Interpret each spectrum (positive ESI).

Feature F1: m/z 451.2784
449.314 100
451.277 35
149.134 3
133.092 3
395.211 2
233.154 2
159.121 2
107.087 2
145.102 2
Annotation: Best ion formula, uncertain: C27H40NaO4+. This ion alone may not settle the call. Some main peaks are unassigned, so the spectrum may be mixed. It comes off at 477 s.

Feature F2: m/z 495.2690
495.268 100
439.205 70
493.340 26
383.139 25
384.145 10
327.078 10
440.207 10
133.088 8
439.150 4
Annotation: Tentatively tris(4-tert-butylphenyl) phosphate, CC(C)(C)c1ccc(OP(=O)(Oc2ccc(C(C)(C)C)cc2)Oc2ccc(C(C)(C)C)cc2)cc1 (C30H39O4P, [M+H]+). Class: Organic phosphoric acids and derivatives. Estimated probability 0.63. It comes off at 477 s.
Ranked candidates for C30H39O4P [M+H]+: tris(4-tert-butylphenyl) phosphate, CC(C)(C)c1ccc(OP(=O)(Oc2ccc(C(C)(C)C)cc2)Oc2ccc(C(C)(C)C)cc2)cc1 0.63 | Tris(tert-butylphenyl) phosphate, CC(C)(C)c1ccccc1OP(=O)(Oc1ccccc1C(C)(C)C)Oc1ccccc1C(C)(C)C 0.04 | tris(3-tert-butylphenyl) phosphate, CC(C)(C)c1cccc(OP(=O)(Oc2cccc(C(C)(C)C)c2)Oc2cccc(C(C)(C)C)c2)c1 0.03 | none of these 0.30
Assigned peaks: 327.078 C18H16O4P+ | 383.139 C22H24O4P+ | 439.205 C26H32O4P+ (loss of C4H8) | 495.268 precursor

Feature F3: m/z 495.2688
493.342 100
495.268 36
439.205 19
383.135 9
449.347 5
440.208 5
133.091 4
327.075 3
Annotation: Ion formula C30H40O4P+; adduct and structure open. This scan alone may not settle the call. Some main peaks are unassigned, so the spectrum may be mixed. It comes off at 479 s.

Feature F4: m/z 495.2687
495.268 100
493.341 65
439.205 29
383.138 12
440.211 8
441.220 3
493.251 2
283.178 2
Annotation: Best ion formula, uncertain: C30H40O4P+. This scan alone may not settle the call. It comes off at 482 s.

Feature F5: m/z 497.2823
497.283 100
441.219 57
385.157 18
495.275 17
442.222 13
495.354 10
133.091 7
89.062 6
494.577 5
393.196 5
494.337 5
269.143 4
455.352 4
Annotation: Tentatively bis(2,4-ditert-butylphenyl) hydrogen phosphate, CC(C)(C)c1ccc(OP(=O)(O)Oc2ccc(C(C)(C)C)cc2C(C)(C)C)c(C(C)(C)C)c1 (C28H43O4P, [M+Na]+). Class: Organic phosphoric acids and derivatives. This ion alone may not settle the call. Estimated probability 0.53. It comes off at 490 s.
Assigned peaks: 385.157 C20H27NaO4P+ | 441.219 C24H35NaO4P+ (loss of C4H8) | 497.283 precursor

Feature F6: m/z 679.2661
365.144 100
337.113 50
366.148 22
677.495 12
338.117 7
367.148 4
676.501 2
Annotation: Formula candidates: C33H43O15+ 0.09. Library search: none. It comes off at 490 s.

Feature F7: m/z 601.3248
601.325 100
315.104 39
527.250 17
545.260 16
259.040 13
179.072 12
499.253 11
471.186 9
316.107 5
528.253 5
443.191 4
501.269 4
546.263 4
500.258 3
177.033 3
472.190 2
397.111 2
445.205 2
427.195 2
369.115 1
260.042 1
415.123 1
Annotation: Precursor loses C4H8 to 545.260. Formula candidates: C30H49O12+ 0.23. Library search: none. It comes off at 493 s.

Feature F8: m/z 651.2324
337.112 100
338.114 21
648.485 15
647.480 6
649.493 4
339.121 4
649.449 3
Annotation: Formula candidates: C31H39O15+ 0.16. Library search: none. It comes off at 502 s.

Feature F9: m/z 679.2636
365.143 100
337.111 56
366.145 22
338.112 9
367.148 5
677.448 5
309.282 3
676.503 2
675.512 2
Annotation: Formula candidates: C33H43O15+ 0.20. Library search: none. It comes off at 515 s.

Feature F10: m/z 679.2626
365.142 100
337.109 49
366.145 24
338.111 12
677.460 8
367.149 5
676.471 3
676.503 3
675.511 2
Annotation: Formula candidates: C33H43O15+ 0.24. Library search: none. It comes off at 517 s.

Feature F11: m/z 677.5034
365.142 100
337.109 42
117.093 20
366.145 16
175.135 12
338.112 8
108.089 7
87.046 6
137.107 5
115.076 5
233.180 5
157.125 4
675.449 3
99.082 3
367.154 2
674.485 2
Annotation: Best ion formula, uncertain: C37H70N2NaO7+. This scan alone may not settle the call. It comes off at 538 s.

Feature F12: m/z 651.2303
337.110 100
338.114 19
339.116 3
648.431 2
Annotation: Formula candidates: C31H39O15+ 0.29. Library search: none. It comes off at 540 s.

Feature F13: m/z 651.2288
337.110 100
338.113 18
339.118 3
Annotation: Formula candidates: C31H39O15+ 0.33. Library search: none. It comes off at 541 s.

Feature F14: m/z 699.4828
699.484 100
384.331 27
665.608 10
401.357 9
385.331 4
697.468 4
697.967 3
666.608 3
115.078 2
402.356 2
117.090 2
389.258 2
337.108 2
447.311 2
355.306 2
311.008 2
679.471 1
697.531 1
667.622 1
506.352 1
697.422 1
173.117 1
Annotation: Tentatively the lipid PC 30:4 (C38H68NO8P, [M+H]+). The selected precursor is its M+1 isotope peak. Estimated probability 0.58. It comes off at 548 s.

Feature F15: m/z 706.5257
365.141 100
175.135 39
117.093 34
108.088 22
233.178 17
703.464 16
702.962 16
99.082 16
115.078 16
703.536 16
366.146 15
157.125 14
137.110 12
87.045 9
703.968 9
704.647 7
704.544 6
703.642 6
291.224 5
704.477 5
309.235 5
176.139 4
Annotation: Best ion formula, uncertain: C41H73NO6P+. This ion alone may not settle the call. It comes off at 549 s.

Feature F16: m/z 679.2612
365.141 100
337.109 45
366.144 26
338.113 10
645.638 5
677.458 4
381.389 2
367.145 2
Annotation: Formula candidates: C33H43O15+ 0.40. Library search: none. It comes off at 553 s.

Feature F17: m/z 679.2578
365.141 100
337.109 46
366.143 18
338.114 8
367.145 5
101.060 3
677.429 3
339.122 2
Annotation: Formula candidates: C33H43O15+ 0.27; C31H44NaO15+ 0.08. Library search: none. It comes off at 557 s.

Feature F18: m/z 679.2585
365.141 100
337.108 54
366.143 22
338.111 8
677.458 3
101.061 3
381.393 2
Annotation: Formula candidates: C33H43O15+ 0.35; C31H44NaO15+ 0.09. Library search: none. It comes off at 559 s.

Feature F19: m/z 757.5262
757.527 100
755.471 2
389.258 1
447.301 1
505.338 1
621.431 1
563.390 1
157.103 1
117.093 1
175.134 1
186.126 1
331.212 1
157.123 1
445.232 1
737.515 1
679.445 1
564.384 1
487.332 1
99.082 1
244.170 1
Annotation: Best ion formula, uncertain: C42H75N2NaO6P+. This ion alone may not settle the call. Estimated probability 0.85. It comes off at 561 s.
Assigned peaks: 99.082 C6H11O+ | 157.123 C9H17O2+ | 175.134 C9H19O3+ | 757.527 precursor

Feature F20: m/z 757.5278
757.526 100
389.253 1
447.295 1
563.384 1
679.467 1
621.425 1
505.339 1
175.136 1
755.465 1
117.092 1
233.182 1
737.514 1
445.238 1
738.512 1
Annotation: Best ion formula, uncertain: C42H75N2NaO6P+. This ion alone may not settle the call. Estimated probability 0.87. It comes off at 562 s.
Assigned peaks: 117.092 C6H13O2+ | 757.526 precursor

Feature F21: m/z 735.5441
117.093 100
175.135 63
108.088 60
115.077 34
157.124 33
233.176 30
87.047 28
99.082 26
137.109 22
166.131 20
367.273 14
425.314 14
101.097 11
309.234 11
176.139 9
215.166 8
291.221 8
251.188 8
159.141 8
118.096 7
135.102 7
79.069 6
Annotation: Best ion formula, uncertain: C42H76N2O6P+. This scan alone may not settle the call. Estimated probability 0.84. It comes off at 562 s.
Assigned peaks: 99.082 C6H11O+ | 101.097 C6H13O+ | 115.077 C6H11O2+ | 117.093 C6H13O2+ | 135.102 C6H15O3+ | 157.124 C9H17O2+

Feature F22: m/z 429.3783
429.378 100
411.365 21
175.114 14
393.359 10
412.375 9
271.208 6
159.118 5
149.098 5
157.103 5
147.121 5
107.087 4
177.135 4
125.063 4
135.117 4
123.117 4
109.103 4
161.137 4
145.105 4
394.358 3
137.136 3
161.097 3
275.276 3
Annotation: [M+H]+ of C29H48O2; a weak lead is CCC(CCC(C)C1CCC2C3C(=O)C=C4CC(O)CCC4(C)C3CCC12C)C(C)C or something close to it. Class: Steroids and steroid derivatives. Estimated probability 0.51. It comes off at 566 s.
Ranked candidates for C29H48O2 [M+H]+: CCC(CCC(C)C1CCC2C3C(=O)C=C4CC(O)CCC4(C)C3CCC12C)C(C)C 0.35 | CCC(CCC(C)C1CCC2C3C(C=O)=C4CC(O)CCC4(C)C3CCC12C)C(C)C 0.07 | Stigmastane-3,6-dione, CCC(CCC(C)C1CCC2C3CC(=O)C4CC(=O)CCC4(C)C3CCC12C)C(C)C 0.05 | none of these 0.53
Assigned peaks: 107.087 C8H11+ | 123.117 C9H15+ | 135.117 C10H15+ | 149.098 C10H13O+ | 157.103 C12H13+ | 159.118 C12H15+ | 161.097 C11H13O+ | 175.114 C12H15O+ | 271.208 C19H27O+ | 275.276 C20H35+ | 411.365 C29H47O+ (loss of H2O) | 429.378 precursor

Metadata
Source: Homo sapiens
Acquired on: maXis
Preparation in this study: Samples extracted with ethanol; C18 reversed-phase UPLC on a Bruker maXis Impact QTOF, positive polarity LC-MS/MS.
This injection: material: skin swab; clinical group: healthy late preterm infant; method: C18 RP-UPLC maXis Impact positive mode
Keywords: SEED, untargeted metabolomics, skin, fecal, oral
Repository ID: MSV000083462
